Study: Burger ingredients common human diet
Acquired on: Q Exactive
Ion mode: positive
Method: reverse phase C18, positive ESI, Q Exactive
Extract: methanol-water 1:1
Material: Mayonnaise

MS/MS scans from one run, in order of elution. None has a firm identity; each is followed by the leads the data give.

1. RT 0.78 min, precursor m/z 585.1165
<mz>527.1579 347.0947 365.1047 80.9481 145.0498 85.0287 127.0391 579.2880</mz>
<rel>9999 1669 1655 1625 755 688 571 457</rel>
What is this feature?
No confident match or formula.

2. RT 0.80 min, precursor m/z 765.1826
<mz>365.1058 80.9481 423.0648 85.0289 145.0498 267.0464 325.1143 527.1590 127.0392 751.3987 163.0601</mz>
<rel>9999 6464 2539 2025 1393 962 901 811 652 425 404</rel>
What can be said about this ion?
No confident match or formula.

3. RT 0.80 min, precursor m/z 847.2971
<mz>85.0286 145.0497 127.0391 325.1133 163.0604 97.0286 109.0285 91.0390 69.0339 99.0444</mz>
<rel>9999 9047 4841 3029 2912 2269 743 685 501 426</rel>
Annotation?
Not annotated.
